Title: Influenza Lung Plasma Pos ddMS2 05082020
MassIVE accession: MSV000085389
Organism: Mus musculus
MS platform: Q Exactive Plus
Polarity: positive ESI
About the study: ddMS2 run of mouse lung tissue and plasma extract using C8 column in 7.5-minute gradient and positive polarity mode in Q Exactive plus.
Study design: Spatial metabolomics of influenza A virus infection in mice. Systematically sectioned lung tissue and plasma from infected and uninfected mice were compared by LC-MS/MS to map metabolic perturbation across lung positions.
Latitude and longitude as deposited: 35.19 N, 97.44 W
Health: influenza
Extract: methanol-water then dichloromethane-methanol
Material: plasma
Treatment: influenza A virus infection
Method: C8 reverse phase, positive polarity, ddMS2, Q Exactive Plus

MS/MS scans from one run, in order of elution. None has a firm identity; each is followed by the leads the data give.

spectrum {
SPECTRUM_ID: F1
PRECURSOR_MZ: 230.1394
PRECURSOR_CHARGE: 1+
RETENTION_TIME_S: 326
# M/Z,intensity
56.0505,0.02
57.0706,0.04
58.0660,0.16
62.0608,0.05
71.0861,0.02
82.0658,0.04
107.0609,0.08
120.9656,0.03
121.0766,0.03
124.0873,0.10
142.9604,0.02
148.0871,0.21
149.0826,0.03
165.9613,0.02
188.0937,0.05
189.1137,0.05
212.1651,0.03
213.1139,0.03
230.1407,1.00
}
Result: Mass differences fit NH3 to 213.1139, C3H6 to 188.0937. Fragments: 148.0871 C8H10N3+, 58.0660 C3H8N+. Tentative composition C12H16N5+. Estimated probability 0.69.

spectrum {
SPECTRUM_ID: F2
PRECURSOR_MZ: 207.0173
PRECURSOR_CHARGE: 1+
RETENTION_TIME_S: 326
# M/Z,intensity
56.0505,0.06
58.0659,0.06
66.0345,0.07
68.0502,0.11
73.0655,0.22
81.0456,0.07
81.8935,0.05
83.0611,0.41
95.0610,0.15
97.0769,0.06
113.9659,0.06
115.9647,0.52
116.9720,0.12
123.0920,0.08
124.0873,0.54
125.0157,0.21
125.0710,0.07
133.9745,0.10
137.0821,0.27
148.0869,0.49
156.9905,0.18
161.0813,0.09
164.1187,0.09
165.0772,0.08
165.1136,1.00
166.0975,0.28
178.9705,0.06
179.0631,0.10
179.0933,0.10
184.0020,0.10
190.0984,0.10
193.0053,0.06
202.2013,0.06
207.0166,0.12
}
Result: Likely inorganic or metal-containing ion. This scan alone may not settle the call. Estimated probability 0.78.

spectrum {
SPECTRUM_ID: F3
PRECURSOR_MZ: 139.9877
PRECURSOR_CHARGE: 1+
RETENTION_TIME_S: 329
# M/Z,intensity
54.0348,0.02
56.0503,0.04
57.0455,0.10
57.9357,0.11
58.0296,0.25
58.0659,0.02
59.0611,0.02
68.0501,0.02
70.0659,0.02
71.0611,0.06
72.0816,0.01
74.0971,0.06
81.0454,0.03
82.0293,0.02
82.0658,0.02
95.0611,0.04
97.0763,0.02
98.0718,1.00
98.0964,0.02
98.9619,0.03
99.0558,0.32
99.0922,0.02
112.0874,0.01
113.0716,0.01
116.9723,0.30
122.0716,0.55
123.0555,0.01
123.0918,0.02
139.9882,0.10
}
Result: Unassigned.
